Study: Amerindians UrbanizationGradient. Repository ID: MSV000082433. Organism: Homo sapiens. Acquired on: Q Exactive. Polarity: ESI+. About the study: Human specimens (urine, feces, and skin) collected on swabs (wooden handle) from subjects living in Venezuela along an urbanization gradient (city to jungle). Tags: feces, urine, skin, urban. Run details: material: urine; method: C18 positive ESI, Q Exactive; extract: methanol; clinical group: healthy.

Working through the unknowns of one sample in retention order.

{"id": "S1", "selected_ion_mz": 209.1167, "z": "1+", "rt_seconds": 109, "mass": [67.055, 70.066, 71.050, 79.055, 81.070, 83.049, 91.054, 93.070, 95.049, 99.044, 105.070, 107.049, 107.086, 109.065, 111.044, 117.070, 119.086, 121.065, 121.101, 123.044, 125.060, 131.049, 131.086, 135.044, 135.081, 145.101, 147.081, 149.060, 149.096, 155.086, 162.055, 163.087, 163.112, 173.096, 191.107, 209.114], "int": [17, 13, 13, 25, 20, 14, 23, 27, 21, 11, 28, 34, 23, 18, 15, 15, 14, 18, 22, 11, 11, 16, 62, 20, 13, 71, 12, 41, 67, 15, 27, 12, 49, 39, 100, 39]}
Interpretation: Precursor loses H2O to 191.107, CH2O2 to 163.112, C2H4O2 to 149.096, CH2O2 + H2O to 145.101. Small ions: 149.096 C10H13O+, 145.101 C11H13+, 131.086 C10H11+.

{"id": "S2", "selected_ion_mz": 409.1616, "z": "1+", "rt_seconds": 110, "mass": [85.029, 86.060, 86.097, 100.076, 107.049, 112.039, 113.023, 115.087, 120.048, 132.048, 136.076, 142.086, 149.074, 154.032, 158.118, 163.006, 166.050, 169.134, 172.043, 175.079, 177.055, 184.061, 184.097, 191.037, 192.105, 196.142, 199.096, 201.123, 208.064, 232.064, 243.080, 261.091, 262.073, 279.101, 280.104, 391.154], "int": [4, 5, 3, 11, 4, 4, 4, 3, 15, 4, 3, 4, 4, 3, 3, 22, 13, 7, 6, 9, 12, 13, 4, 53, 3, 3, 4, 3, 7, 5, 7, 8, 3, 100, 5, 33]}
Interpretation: Ion C16H29N2O8S+, likely [M+H]+ of C16H28N2O8S; structure open. This scan alone may not settle the call. Estimated probability 0.78.

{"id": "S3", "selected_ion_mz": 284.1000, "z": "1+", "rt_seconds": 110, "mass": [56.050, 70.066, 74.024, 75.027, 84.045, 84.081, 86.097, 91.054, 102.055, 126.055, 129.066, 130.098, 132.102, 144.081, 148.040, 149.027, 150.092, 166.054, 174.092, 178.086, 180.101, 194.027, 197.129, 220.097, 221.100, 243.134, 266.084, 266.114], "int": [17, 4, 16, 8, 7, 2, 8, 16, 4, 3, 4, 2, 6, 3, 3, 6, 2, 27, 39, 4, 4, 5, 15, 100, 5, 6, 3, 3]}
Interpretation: Small ions: 91.054 C7H7+, 74.024 C2H4NO2+, 56.050 C3H6N+. Commonly read as 91.054 (benzyl or tropylium), though other structures fit.

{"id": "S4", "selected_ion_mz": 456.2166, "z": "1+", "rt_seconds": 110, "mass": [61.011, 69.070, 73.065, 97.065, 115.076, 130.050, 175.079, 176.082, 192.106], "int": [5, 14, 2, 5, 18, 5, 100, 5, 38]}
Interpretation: Small ions: 69.070 C5H9+. Tentative formulas, best first: C21H34N3O6S+ (score 0.41, explains 97%).

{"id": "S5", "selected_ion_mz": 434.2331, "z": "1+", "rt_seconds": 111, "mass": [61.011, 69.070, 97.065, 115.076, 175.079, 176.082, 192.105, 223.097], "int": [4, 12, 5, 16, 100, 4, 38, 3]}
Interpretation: Small ions: 69.070 C5H9+. Tentative formulas, best first: C19H36N3O6S+ (score 0.12, explains 97%).

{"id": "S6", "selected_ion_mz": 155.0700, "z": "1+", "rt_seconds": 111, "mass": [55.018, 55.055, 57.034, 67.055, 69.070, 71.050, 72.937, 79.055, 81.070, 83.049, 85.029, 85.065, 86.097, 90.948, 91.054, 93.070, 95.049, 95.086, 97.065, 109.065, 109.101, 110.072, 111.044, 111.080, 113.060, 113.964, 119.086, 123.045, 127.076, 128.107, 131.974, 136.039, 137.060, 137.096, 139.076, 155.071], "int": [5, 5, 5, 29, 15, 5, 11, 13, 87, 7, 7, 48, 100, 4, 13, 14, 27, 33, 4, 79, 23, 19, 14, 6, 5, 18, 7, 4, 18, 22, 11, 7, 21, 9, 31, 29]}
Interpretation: Precursor loses H2O to 137.060, CH2O2 to 109.065, C2H4O2 to 95.049, C2H2O3 to 81.070. Small ions: 95.086 C7H11+, 85.065 C5H9O+, 81.070 C6H9+.

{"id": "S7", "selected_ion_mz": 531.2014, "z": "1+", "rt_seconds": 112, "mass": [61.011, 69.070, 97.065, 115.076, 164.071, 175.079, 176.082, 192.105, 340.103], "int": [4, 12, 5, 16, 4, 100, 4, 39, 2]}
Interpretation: Small ions: 69.070 C5H9+. Tentative formulas, best first: C23H35N2O10S+ (score 0.09, explains 95%).

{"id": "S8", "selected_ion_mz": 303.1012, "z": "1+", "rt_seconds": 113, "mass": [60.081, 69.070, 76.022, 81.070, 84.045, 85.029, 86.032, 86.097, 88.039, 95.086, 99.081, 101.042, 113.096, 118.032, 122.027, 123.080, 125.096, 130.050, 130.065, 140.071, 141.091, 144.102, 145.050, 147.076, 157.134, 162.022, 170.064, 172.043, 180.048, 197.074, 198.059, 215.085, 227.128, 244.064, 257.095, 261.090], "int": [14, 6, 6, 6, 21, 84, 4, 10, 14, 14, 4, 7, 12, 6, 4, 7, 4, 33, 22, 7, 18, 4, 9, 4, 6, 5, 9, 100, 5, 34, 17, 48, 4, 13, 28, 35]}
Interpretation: Precursor loses C2H2O to 261.090, CH2O2 to 257.095. Fragments: 215.085 C9H15N2O2S+, 172.043 C7H10NO2S+, 85.029 C4H5O2+. Ion C12H19N2O5S+, likely [M+H]+ of C12H18N2O5S; structure open. Estimated probability 0.87.

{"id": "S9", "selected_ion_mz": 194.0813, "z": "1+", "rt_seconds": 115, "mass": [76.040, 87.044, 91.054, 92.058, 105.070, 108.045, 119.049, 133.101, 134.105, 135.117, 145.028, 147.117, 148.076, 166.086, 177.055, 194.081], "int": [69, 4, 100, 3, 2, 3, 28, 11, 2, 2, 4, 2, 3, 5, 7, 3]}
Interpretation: Precursor loses C2H5NO2 to 119.049. Assigned ions: 177.055 C10H9O3+, 119.049 C8H7O+, 91.054 C7H7+, 76.040 C2H6NO2+. Likely Phenylacetylglycine, O=C(O)CNC(=O)Cc1ccccc1 (C10H11NO3, [M+H]+). Likely class: Carboxylic acids and derivatives. Estimated probability 0.88.
Structure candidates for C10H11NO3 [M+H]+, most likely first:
- Phenylacetylglycine, O=C(O)CNC(=O)Cc1ccccc1 (0.88)
- something else (0.12)

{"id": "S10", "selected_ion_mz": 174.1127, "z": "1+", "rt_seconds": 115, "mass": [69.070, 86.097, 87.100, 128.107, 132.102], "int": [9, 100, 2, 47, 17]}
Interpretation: Precursor loses C2H2O to 132.102, CH2O2 to 128.107. Main product ions: 128.107 C7H14NO+, 86.097 C5H12N+. Tentatively N-acetyl-l-leucine, CC(=O)NC(CC(C)C)C(=O)O or a related isomer (C8H15NO3, [M+H]+). Estimated probability 0.63.
Structure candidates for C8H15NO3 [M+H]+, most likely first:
- N-acetyl-l-leucine, CC(=O)NC(CC(C)C)C(=O)O (0.63)
- N-Acetyl-allo-isoleucine, CCC(C)C(NC(C)=O)C(=O)O (0.06)
- N-acetyl-d-norleucine, CCCCC(NC(C)=O)C(=O)O (0.06)
- something else (0.25)

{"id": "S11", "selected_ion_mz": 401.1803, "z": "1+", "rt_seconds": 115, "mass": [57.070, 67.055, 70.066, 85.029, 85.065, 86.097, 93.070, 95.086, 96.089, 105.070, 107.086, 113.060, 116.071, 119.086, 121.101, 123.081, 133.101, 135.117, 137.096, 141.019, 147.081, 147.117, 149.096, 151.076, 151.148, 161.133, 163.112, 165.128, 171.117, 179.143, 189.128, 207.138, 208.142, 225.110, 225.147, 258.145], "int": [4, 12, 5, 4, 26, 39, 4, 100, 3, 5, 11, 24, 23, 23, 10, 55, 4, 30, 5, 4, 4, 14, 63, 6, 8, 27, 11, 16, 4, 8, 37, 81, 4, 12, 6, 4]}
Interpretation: Small ions: 135.117 C10H15+, 95.086 C7H11+, 86.097 C5H12N+. Commonly read as 86.097 (leucine or isoleucine immonium), though other structures fit.

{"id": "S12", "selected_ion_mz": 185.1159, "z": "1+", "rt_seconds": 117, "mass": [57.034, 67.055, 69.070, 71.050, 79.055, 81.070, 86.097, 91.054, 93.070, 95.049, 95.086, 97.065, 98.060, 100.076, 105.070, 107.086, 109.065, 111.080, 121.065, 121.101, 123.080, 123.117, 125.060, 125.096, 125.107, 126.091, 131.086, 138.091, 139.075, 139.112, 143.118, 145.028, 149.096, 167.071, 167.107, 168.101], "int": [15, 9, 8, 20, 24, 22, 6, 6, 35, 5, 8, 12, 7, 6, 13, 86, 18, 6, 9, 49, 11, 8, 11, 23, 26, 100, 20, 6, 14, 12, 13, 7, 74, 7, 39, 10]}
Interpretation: Peaks explained: 167.107 C10H15O2+, 149.096 C10H13O+, 121.101 C9H13+, 107.086 C8H11+, 93.070 C7H9+, 79.055 C6H7+. Composition C10H17O3+; not identified further. Estimated probability 0.91.

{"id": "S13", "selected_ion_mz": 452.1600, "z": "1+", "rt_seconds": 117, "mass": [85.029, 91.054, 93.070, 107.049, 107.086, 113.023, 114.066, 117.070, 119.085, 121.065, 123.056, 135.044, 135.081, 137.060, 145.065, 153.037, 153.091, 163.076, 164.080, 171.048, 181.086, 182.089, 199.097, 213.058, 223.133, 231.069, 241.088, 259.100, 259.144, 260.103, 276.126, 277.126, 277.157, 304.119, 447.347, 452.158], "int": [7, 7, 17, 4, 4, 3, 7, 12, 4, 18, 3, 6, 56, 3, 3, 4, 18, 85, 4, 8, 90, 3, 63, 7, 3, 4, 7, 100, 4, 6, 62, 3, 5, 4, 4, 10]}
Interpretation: Main product ions: 259.100 C12H19O4S+, 181.086 C10H13O3+. Tentative composition C18H30NO10S+. Estimated probability 0.63.

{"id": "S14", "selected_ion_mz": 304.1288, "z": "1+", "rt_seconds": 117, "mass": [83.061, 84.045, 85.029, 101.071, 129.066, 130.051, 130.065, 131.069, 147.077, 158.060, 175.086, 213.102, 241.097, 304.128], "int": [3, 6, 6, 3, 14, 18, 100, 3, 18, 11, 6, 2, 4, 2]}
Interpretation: Peaks explained: 147.077 C5H11N2O3+, 130.065 C9H8N+, 130.051 C5H8NO3+, 129.066 C5H9N2O2+. Likely indol-3-ylacetylglutamine, NC(=O)CCC(NC(=O)Cc1c[nH]c2ccccc12)C(=O)O (C15H17N3O4, [M+H]+). Likely class: Carboxylic acids and derivatives. Estimated probability 0.72.
Structure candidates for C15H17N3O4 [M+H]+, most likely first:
- indol-3-ylacetylglutamine, NC(=O)CCC(NC(=O)Cc1c[nH]c2ccccc12)C(=O)O (0.72)
- something else (0.28)

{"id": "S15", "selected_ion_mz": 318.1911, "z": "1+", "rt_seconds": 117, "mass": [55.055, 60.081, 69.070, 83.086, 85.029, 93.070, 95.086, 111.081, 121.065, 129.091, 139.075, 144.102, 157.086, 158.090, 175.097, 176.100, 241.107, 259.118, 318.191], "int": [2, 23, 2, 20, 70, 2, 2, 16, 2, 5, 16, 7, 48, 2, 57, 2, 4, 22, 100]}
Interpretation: Precursor loses C3H9N to 259.118. Peaks explained: 175.097 C8H15O4+, 157.086 C8H13O3+, 85.029 C4H5O2+, 60.081 C3H10N+. Tentatively the lipid CAR 8:1;O2 (C15H27NO6, [M+H]+). Estimated probability 0.53.
